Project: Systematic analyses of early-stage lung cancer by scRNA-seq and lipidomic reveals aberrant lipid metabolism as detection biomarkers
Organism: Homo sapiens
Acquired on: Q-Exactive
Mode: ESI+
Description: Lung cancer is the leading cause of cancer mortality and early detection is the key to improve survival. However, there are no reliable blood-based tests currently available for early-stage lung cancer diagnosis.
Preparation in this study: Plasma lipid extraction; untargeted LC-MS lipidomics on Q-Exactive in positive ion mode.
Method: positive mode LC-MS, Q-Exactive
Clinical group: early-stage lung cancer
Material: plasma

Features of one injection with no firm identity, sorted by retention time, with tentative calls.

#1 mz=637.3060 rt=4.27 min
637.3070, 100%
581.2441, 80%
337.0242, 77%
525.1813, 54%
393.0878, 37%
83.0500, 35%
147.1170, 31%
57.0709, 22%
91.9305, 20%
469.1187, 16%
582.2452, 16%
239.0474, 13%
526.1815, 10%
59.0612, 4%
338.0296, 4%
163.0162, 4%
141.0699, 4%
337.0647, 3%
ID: Tentative composition C33H51O8P2+.
Annotated peaks: 57.0709 C4H9+ | 83.0500 C5H7O+ | 141.0699 C11H9+ | 147.1170 C11H15+ | 163.0162 C5H8O4P+ | 393.0878 C15H23O8P2+ | 469.1187 C21H27O8P2+ | 525.1813 C25H35O8P2+ | 581.2441 C29H43O8P2+ (loss of C4H8) | 637.3070 precursor

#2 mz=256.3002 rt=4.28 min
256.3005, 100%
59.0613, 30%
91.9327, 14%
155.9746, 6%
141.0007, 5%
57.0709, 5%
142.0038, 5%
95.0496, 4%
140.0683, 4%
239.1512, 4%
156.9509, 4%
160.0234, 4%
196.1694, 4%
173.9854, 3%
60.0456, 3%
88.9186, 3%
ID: Tentative composition C17H38N+. This scan alone may not settle the call.

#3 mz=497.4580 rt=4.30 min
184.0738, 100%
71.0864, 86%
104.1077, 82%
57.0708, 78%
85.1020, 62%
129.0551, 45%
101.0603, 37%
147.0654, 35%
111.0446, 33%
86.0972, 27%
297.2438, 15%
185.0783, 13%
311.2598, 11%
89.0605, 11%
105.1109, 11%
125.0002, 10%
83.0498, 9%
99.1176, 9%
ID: Fragments with one fitting formula: 104.1077 C5H14NO+, 99.1176 C7H15+, 89.0605 C4H9O2+, 86.0972 C5H12N+, 85.1020 C6H13+, 71.0864 C5H11+, 57.0708 C4H9+. Often a marker: 104.1077 (choline); isomers are possible.

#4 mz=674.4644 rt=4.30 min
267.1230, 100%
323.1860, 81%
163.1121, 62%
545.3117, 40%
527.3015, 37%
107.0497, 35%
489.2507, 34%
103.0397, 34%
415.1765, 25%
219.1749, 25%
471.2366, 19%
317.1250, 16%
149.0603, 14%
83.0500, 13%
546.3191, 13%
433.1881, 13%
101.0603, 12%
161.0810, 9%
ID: [M+NH4]+ of C39H60O8, probably CC(C)(C)c1cc(CCC(=O)OCC(CO)(CO)COC(=O)CCc2cc(C(C)(C)C)c(O)c(C(C)(C)C)c2)cc(C(C)(C)C)c1O. Likely class: Benzene and substituted derivatives.
Structure candidates for C39H60O8 [M+NH4]+, most likely first: CC(C)(C)c1cc(CCC(=O)OCC(CO)(CO)COC(=O)CCc2cc(C(C)(C)C)c(O)c(C(C)(C)C)c2)cc(C(C)(C)C)c1O 0.75 | none of these 0.25
Annotated peaks: 83.0500 C5H7O+ | 101.0603 C5H9O2+ | 103.0397 C4H7O3+ | 107.0497 C7H7O+ hydroxybenzyl | 149.0603 C9H9O2+ | 161.0810 C7H13O4+ | 163.1121 C11H15O+ | 219.1749 C15H23O+ (*Cc1cc(C(C)(C)C)c(O)c(C(C)(C)C)c1) | 267.1230 C14H19O5+ | 317.1250 C14H21O8+ | 323.1860 C18H27O5+ | 433.1881 C23H29O8+ | 489.2507 C27H37O8+ | 545.3117 C31H45O8+

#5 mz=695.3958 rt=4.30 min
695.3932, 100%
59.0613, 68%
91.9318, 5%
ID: Tentative composition C39H60KO8+. Another ion of the same compound would help confirm this.

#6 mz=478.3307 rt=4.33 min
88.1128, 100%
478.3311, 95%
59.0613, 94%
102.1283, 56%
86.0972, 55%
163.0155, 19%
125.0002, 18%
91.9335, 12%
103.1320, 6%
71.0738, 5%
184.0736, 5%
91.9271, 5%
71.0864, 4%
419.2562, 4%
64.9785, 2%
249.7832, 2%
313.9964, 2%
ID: Tentatively the lipid LPC 16:0 (C24H50NO7P, [M+H-H2O]+).
Annotated peaks: 71.0864 C5H11+ | 86.0972 C5H12N+ | 88.1128 C5H14N+ | 102.1283 C6H16N+ | 125.0002 C2H6O4P+ | 163.0155 C5H8O4P+ | 184.0736 C5H15NO4P+ | 419.2562 C21H40O6P+ (loss of C3H9N) | 478.3311 precursor

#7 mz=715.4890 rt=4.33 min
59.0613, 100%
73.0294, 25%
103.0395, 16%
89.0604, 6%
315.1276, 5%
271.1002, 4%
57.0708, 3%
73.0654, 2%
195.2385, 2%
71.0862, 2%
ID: Tentative composition C41H67N2O8+. Another ion of the same compound would help confirm this.
Annotated peaks: 59.0613 C2H7N2+ | 73.0294 C3H5O2+ | 103.0395 C4H7O3+

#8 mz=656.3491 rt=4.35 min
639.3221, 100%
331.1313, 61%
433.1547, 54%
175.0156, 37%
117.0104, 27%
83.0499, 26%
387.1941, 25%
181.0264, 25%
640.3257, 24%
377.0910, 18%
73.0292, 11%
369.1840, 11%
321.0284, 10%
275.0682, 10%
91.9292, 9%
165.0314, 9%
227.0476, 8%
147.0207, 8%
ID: Ranked ion formulas (unconfirmed): C36H48F2N3O6+, score 0.09. Mass differences fit NH3 to 639.3221. Fragments with one fitting formula: 73.0292 C3H5O2+.

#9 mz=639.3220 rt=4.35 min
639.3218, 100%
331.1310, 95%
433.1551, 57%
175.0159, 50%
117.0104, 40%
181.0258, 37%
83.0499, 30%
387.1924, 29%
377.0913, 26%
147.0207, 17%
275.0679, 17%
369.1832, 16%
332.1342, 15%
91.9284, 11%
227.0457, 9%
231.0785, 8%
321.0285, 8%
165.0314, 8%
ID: Ranked ion formulas (unconfirmed): C33H53O8P2+, score 0.09.

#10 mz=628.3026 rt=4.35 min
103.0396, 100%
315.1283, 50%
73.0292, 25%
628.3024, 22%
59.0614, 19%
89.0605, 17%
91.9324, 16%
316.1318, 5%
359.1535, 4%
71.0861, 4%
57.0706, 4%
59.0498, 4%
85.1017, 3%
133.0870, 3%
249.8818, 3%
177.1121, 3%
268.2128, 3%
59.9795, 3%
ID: Fragments with one fitting formula: 103.0396 C4H7O3+, 89.0605 C4H9O2+, 73.0292 C3H5O2+, 59.0614 C2H7N2+. Often a marker: 89.0605 (polyethylene glycol unit); isomers are possible.

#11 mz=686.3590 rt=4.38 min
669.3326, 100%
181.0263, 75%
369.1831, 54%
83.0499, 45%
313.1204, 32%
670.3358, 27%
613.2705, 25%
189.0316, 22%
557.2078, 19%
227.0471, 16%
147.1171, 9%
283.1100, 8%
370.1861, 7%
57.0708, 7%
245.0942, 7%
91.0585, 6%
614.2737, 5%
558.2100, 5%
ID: Ion C34H58NO9P2+, likely [M+NH4]+ of C34H54O9P2; structure open.
Annotated peaks: 57.0708 C4H9+ | 83.0499 C5H7O+ | 147.1171 C11H15+ | 181.0263 C5H10O5P+ | 189.0316 C7H10O4P+ | 227.0471 C10H12O4P+ | 245.0942 C11H18O4P+ | 283.1100 C14H20O4P+ | 313.1204 C15H22O5P+ | 557.2078 C26H39O9P2+ | 613.2705 C30H47O9P2+ (loss of C4H11N) | 669.3326 C34H55O9P2+ (loss of NH3)

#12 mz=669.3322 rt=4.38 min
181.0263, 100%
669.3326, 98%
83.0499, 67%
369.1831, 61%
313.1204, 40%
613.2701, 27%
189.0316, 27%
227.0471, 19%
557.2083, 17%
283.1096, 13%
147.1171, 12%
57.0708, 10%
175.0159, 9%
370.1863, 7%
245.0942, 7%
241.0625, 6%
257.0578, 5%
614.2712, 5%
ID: Ion C34H55O9P2+, likely [M+H]+ of C34H54O9P2; structure open.
Structure candidates for C34H54O9P2 [M+H]+, most likely first: COP(=O)(OCC1(CO)COP(=O)(Oc2ccc(C(C)(C)C)cc2C(C)(C)C)OC1)Oc1ccc(C(C)(C)C)cc1C(C)(C)C (in silico) 0.19 | none of these 0.81
Annotated peaks: 57.0708 C4H9+ | 83.0499 C5H7O+ | 147.1171 C11H15+ | 175.0159 C6H8O4P+ | 181.0263 C5H10O5P+ | 189.0316 C7H10O4P+ | 227.0471 C10H12O4P+ | 241.0625 C11H14O4P+ | 245.0942 C11H18O4P+ | 257.0578 C11H14O5P+ | 283.1096 C14H20O4P+ | 313.1204 C15H22O5P+ | 369.1831 C19H30O5P+ | 557.2083 C26H39O9P2+ | 613.2701 C30H47O9P2+ (loss of C4H8) | 669.3326 precursor

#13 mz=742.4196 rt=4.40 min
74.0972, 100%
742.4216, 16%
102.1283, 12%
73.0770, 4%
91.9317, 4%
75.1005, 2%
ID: Fragments with one fitting formula: 102.1283 C6H16N+, 74.0972 C4H12N+.

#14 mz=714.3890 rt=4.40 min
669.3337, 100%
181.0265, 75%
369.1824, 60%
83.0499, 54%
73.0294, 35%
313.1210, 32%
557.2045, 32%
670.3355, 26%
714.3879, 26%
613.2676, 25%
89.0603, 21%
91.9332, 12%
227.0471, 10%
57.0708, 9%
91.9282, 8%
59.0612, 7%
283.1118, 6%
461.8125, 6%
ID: Mass differences fit C2H7N to 669.3337. Fragments with one fitting formula: 89.0603 C4H9O2+, 73.0294 C3H5O2+, 59.0612 C2H7N2+, 57.0708 C4H9+. Often a marker: 89.0603 (polyethylene glycol unit); isomers are possible.

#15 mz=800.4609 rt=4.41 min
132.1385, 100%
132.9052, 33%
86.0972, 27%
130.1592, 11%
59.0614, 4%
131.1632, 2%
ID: Fragments with one fitting formula: 132.1385 C7H18NO+, 130.1592 C8H20N+, 86.0972 C5H12N+. Often a marker: 86.0972 (leucine or isoleucine immonium); isomers are possible.

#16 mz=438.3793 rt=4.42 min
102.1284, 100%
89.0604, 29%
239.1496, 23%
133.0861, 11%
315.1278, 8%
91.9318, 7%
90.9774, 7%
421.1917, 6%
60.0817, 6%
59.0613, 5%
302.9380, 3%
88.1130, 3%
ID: Tentative composition C23H52NO6+. Likely class: Organooxygen compounds.
Annotated peaks: 239.1496 C10H23O6+

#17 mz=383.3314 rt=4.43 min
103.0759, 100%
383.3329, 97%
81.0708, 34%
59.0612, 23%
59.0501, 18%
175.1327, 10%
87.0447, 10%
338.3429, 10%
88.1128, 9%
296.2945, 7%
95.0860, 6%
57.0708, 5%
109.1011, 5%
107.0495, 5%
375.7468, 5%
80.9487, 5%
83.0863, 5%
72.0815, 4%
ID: Tentative composition C27H43O+. This spectrum alone may not be enough to confirm it.

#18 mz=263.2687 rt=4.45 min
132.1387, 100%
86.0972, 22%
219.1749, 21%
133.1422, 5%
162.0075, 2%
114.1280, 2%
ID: Tentative composition C14H35N2O2+.
Annotated peaks: 86.0972 C5H12N+ | 132.1387 C7H18NO+

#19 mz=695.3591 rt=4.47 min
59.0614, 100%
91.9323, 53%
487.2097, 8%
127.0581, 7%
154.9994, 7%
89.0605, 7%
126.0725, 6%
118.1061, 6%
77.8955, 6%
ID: Tentative composition C35H57N2O8P2+. Another ion of the same compound would help confirm this.
Annotated peaks: 59.0614 C2H7N2+

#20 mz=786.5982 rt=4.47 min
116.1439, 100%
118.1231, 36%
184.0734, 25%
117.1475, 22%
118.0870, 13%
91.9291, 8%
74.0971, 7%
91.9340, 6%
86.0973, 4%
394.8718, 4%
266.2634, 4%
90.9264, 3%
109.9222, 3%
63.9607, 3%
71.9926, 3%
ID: Ion formula C44H85NO8P+; adduct and structure open. Likely class: Glycerophospholipids. This scan alone may not settle the call.
Annotated peaks: 74.0971 C4H12N+ | 86.0973 C5H12N+ | 116.1439 C7H18N+ | 118.0870 C5H12NO2+ | 118.1231 C6H16NO+ | 184.0734 C5H15NO4P+

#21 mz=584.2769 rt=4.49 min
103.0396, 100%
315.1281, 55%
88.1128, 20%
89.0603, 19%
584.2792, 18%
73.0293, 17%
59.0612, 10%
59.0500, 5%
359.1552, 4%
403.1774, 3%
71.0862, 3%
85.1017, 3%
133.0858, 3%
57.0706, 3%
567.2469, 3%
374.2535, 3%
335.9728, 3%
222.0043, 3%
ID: Tentative composition C27H48Cl2NO8+.
Structure candidates for C27H44Cl2O8 [M+NH4]+, most likely first: CCCCCCCCCc1cc(Cl)c(OCCOCCOCCOCCOCCOCC(=O)O)c(Cl)c1 (in silico) 0.08 | CCCCCCCCCc1ccc(OCCOCCOCCOCCOCCOCC(=O)O)c(Cl)c1Cl (in silico) 0.03 | none of these 0.89
Annotated peaks: 59.0500 C3H7O+ | 73.0293 C3H5O2+ | 103.0396 C4H7O3+ | 315.1281 C17H25Cl2O+ | 359.1552 C19H29Cl2O2+ | 584.2792 precursor

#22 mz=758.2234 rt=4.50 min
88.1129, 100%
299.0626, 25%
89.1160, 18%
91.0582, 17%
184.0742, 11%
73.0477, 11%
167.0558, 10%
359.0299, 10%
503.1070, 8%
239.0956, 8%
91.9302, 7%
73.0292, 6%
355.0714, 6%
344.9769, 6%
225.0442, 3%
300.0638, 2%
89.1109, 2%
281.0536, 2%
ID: Reads as siloxane background ion. This scan alone may not settle the call.

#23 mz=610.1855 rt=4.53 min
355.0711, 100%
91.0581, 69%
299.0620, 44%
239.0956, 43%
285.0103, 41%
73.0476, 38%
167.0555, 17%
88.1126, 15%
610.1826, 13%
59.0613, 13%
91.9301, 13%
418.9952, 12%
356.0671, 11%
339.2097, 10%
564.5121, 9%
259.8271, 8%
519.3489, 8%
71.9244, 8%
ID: Reads as siloxane background ion.

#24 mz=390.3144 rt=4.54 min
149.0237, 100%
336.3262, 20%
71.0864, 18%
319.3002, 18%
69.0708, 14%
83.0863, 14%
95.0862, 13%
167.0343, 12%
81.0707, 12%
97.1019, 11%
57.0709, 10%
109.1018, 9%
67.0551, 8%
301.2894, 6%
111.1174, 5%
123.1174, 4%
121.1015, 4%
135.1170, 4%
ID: Fragments with one fitting formula: 111.1174 C8H15+, 109.1018 C8H13+, 97.1019 C7H13+, 95.0862 C7H11+, 83.0863 C6H11+, 81.0707 C6H9+, 71.0864 C5H11+, 69.0708 C5H9+, 67.0551 C5H7+, 57.0709 C4H9+.

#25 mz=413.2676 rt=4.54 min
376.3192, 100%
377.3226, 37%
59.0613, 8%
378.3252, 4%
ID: Ion formula C24H38NaO4+; adduct and structure open. This scan alone may not settle the call. Much of the strong signal is not assigned to this ion.
